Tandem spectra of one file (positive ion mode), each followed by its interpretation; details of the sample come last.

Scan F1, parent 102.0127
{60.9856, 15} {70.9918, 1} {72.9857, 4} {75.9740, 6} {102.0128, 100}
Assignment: Reads as inorganic or metal-containing ion. Estimated probability 0.80. RT 1613 s.

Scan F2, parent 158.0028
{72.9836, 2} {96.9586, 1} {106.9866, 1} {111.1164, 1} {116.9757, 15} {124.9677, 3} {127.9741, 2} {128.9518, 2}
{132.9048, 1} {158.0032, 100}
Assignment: Reads as inorganic or metal-containing ion. Estimated probability 0.65. RT 1614 s.

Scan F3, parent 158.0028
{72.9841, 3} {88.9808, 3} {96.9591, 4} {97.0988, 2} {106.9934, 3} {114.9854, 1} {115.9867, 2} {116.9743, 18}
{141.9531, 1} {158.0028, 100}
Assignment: Reads as inorganic or metal-containing ion. Estimated probability 0.80. RT 1644 s.

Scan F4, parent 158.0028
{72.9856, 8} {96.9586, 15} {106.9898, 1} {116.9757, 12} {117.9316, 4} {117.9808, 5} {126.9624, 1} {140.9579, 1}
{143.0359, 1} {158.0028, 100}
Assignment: Reads as inorganic or metal-containing ion. Estimated probability 0.80. RT 1675 s.

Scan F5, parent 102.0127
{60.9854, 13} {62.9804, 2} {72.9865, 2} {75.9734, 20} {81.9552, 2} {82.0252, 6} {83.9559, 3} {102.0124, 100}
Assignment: Reads as inorganic or metal-containing ion. Estimated probability 0.80. RT 1675 s.

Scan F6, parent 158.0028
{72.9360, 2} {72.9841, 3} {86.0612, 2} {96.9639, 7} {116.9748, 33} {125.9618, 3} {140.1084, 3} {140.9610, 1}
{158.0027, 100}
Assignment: Reads as inorganic or metal-containing ion. Estimated probability 0.65. RT 1708 s.

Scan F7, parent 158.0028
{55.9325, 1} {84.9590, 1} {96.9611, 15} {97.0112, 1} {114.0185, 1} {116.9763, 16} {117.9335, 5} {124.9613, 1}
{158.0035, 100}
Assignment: Reads as inorganic or metal-containing ion. This scan alone may not settle the call. Estimated probability 0.53. RT 1740 s.

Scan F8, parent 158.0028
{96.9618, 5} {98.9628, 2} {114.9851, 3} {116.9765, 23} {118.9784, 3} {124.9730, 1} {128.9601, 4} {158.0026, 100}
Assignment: Reads as inorganic or metal-containing ion. Estimated probability 0.65. RT 1790 s.

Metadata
Study organism: Homo sapiens
Instrument: 6545 Q-TOF LC/MS
Study: Metabolomics Workbench ST001610 - GNPS Control (DMSO 0.1%; v/v) and 10 uM DRB18 treated A549 lung cancer cells in vitro for 48 hours
Repository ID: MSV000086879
